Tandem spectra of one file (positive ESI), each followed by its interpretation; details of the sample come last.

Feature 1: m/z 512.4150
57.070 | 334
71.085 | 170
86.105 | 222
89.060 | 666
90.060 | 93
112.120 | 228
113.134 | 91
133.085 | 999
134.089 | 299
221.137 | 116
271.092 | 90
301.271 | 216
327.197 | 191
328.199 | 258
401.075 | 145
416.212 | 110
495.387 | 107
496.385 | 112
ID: Likely formula C26H54O8 ([M+NH4]+, ion C26H58NO8+). RT = 4.6 min

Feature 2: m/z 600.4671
57.070 | 900 <C4H9+>
58.074 | 511
69.069 | 599 <C5H9+>
85.100 | 359
89.059 | 999 <C4H9O2+>
89.099 | 20
133.085 | 213
135.083 | 280
184.967 | 276
198.909 | 183
566.099 | 137
ID: [M+NH4]+ of C30H62O10; a weak lead is Polidocanol, CCCCCCCCCCCCOCCOCCOCCOCCOCCOCCOCCOCCOCCO or something close to it. A better scan would help confirm this. (p = 0.58). RT = 4.5 min.
Structure candidates for C30H62O10 [M+NH4]+, most likely first: Polidocanol, CCCCCCCCCCCCOCCOCCOCCOCCOCCOCCOCCOCCOCCO (0.58); CCCCCCOCCOCCOCCOCCOCCOCCOCCOCCOCCOCCCCCC (0.04); CCCCCCCOCCOCCOCCOCCOCCOCCOCCOCCOCCOCCCCC (0.03); CCCCCCCCCCCCC(O)COCCOCCOCCOCCOCCOCCOCCOCCO (0.03); not listed (0.32)

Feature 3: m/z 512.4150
57.070 | 999 <C4H9+>
61.028 | 194 <C2H5O2+>
89.059 | 276 <C4H9O2+>
90.064 | 209
317.212 | 237
ID: Best ion formula, uncertain: C26H58NO8+. (p = 0.64). RT = 4.6 min.
Structure candidates for C26H54O8 [M+NH4]+, most likely first: Dodecylheptaglycol, CCCCCCCCCCCCOCCOCCOCCOCCOCCOCCOCCO (0.27); CC(C)(C)CCOCCOCCOCCOCCOCCOCCOCCOCCC(C)(C)C (0.03); not listed (0.70)

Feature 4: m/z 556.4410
57.070 | 470 <C4H9+>
71.085 | 144 <C5H11+>
85.102 | 79 <C6H13+>
87.044 | 297 <C4H7O2+>
89.060 | 999 <C4H9O2+>
237.203 | 61
240.885 | 47
268.788 | 155
479.052 | 74
ID: Likely Octaethylene glycol monododecyl ether, CCCCCCCCCCCCOCCOCCOCCOCCOCCOCCOCCOCCO or a close isomer (C28H58O9, [M+NH4]+). Class: Organooxygen compounds. (p = 0.72). RT = 4.5 min.
Structure candidates for C28H58O9 [M+NH4]+, most likely first: Octaethylene glycol monododecyl ether, CCCCCCCCCCCCOCCOCCOCCOCCOCCOCCOCCOCCO (0.72); not listed (0.28)

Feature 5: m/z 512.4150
57.071 | 107 <C4H9+>
71.085 | 246 <C5H11+>
85.100 | 202 <C6H13+>
89.059 | 999 <C4H9O2+>
124.082 | 133
133.087 | 505 <C6H13O3+>
169.194 | 162 <C12H25+>
177.110 | 406
195.124 | 110 <C11H17NO2+•>
221.136 | 129
239.148 | 101 <C10H23O6+>
257.224 | 137
283.168 | 227
327.199 | 383 <C14H31O8+ (C12H27N lost)>
407.360 | 94
439.329 | 110
495.106 | 98
495.391 | 224 <C26H55O8+ (NH3 lost)>
ID: Likely formula C26H54O8 ([M+NH4]+, ion C26H58NO8+). (p = 0.83). RT = 4.6 min.
Structure candidates for C26H54O8 [M+NH4]+, most likely first: Dodecylheptaglycol, CCCCCCCCCCCCOCCOCCOCCOCCOCCOCCOCCO (0.47); CCCCCCOCCOCCOCCOCCOCCOCCOCCOCCCCCC (0.04); not listed (0.49)

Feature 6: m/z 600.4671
57.071 | 115
71.086 | 368 <C5H11+>
73.030 | 92
73.064 | 772
85.101 | 903 <C6H13+>
89.060 | 999 <C4H9O2+>
133.084 | 523
134.087 | 144
197.138 | 96
207.103 | 168
239.091 | 128 <C12H15O5+>
311.286 | 92
326.885 | 152
479.336 | 192
483.362 | 150
ID: [M+NH4]+ of C30H62O10; a weak lead is Polidocanol, CCCCCCCCCCCCOCCOCCOCCOCCOCCOCCOCCOCCOCCO or something close to it. (p = 0.54). RT = 4.6 min.
Structure candidates for C30H62O10 [M+NH4]+, most likely first: Polidocanol, CCCCCCCCCCCCOCCOCCOCCOCCOCCOCCOCCOCCOCCO (0.54); CCCCCCOCCOCCOCCOCCOCCOCCOCCOCCOCCOCCCCCC (0.04); CCCCCCCCCCCCC(O)COCCOCCOCCOCCOCCOCCOCCOCCO (0.03); not listed (0.39)

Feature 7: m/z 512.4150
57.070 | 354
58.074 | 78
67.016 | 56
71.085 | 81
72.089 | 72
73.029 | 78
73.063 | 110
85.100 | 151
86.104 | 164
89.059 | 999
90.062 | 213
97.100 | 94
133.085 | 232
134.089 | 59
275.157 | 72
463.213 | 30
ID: Ion formula C26H58NO8+; adduct and structure open. A better scan would help confirm this. RT = 4.6 min

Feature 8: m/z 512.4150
57.071 | 268
58.071 | 65
84.043 | 131
85.101 | 179 <C6H13+>
89.060 | 999 <C4H9O2+>
113.136 | 54
178.115 | 70
189.094 | 34
321.750 | 149
ID: [M+NH4]+ of C26H54O8; a weak lead is Dodecylheptaglycol, CCCCCCCCCCCCOCCOCCOCCOCCOCCOCCOCCO or something close to it. A better scan would help confirm this. (p = 0.66). RT = 4.6 min.
Structure candidates for C26H54O8 [M+NH4]+, most likely first: Dodecylheptaglycol, CCCCCCCCCCCCOCCOCCOCCOCCOCCOCCOCCO (0.66); CCCCCCOCCOCCOCCOCCOCCOCCOCCOCCCCCC (0.03); not listed (0.31)

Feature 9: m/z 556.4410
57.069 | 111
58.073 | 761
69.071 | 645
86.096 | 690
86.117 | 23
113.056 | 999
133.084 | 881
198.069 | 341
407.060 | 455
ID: Best ion formula, uncertain: C28H62NO9+. Some main peaks are unassigned, so the spectrum may be mixed. RT = 4.5 min

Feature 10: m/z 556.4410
57.070 | 679 <C4H9+>
58.073 | 402
59.049 | 205 <C3H7O+>
71.086 | 150 <C5H11+>
73.063 | 32
85.101 | 738 <C6H13+>
89.059 | 999 <C4H9O2+>
90.063 | 195
133.084 | 180
141.057 | 123
293.976 | 173
475.225 | 202
ID: [M+NH4]+ of C28H58O9; a weak lead is Octaethylene glycol monododecyl ether, CCCCCCCCCCCCOCCOCCOCCOCCOCCOCCOCCOCCO or something close to it. (p = 0.70). RT = 4.6 min.
Structure candidates for C28H58O9 [M+NH4]+, most likely first: Octaethylene glycol monododecyl ether, CCCCCCCCCCCCOCCOCCOCCOCCOCCOCCOCCOCCO (0.70); not listed (0.30)

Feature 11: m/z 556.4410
55.053 | 124 <C4H7+>
57.070 | 330 <C4H9+>
71.086 | 62 <C5H11+>
89.059 | 999 <C4H9O2+>
125.936 | 152
ID: Likely Octaethylene glycol monododecyl ether, CCCCCCCCCCCCOCCOCCOCCOCCOCCOCCOCCOCCO or a close isomer (C28H58O9, [M+NH4]+). (p = 0.72). RT = 4.6 min.
Structure candidates for C28H58O9 [M+NH4]+, most likely first: Octaethylene glycol monododecyl ether, CCCCCCCCCCCCOCCOCCOCCOCCOCCOCCOCCOCCO (0.72); not listed (0.28)

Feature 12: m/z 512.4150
55.056 | 341
57.069 | 343 <C4H9+>
71.085 | 328 <C5H11+>
84.959 | 134
85.101 | 341 <C6H13+>
89.060 | 999 <C4H9O2+>
90.059 | 61
117.091 | 83 <C6H13O2+>
133.085 | 288 <C6H13O3+>
147.064 | 67 <C6H11O4+>
149.130 | 49
254.248 | 81 <C16H32NO+>
315.160 | 332
382.819 | 198
ID: Ion formula C26H58NO8+; adduct and structure open. A better scan would help confirm this. (p = 0.96). RT = 4.6 min.
Structure candidates for C26H54O8 [M+NH4]+, most likely first: Dodecylheptaglycol, CCCCCCCCCCCCOCCOCCOCCOCCOCCOCCOCCO (0.35); CCCCCCCCOCCOCCOCCOCCOCCOCCOCCOCCCC (0.05); CCCCCCOCCOCCOCCOCCOCCOCCOCCOCCCCCC (0.04); CCCCCCCOCCOCCOCCOCCOCCOCCOCCOCCCCC (0.03); not listed (0.53)

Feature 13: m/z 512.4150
57.033 | 159 <C3H5O+>
57.070 | 999 <C4H9+>
71.085 | 406 <C5H11+>
72.089 | 70
89.058 | 208
185.130 | 56
285.843 | 31
297.986 | 53
ID: [M+NH4]+ of C26H54O8; a weak lead is Dodecylheptaglycol, CCCCCCCCCCCCOCCOCCOCCOCCOCCOCCOCCO or something close to it. (p = 0.51). RT = 4.6 min.
Structure candidates for C26H54O8 [M+NH4]+, most likely first: Dodecylheptaglycol, CCCCCCCCCCCCOCCOCCOCCOCCOCCOCCOCCO (0.51); not listed (0.49)

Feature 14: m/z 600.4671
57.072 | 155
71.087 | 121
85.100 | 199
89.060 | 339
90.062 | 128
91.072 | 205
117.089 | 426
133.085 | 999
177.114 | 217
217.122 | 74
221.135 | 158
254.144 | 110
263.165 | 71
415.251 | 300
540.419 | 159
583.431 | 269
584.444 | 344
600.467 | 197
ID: Ion formula C30H66NO10+; adduct and structure open. RT = 4.6 min

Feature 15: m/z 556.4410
57.071 | 179 <C4H9+>
59.047 | 37
71.086 | 284 <C5H11+>
73.066 | 88 <C4H9O+>
89.059 | 999 <C4H9O2+>
90.062 | 204
97.100 | 54
123.080 | 147 <C8H11O+>
133.085 | 433 <C6H13O3+>
184.066 | 115
184.091 | 22
ID: Likely Octaethylene glycol monododecyl ether, CCCCCCCCCCCCOCCOCCOCCOCCOCCOCCOCCOCCO or a close isomer (C28H58O9, [M+NH4]+). (p = 0.70). RT = 4.6 min.
Structure candidates for C28H58O9 [M+NH4]+, most likely first: Octaethylene glycol monododecyl ether, CCCCCCCCCCCCOCCOCCOCCOCCOCCOCCOCCOCCO (0.70); not listed (0.30)

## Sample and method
Organism or sample type: Tunicata
Instrument: 6545 Q-TOF LC/MS
Study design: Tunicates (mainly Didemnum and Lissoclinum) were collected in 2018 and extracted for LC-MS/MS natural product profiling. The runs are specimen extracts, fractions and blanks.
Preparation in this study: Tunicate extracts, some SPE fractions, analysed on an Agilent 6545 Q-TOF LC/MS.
Method: Agilent 6545 Q-TOF LC/MS
Material: tunicate
Title: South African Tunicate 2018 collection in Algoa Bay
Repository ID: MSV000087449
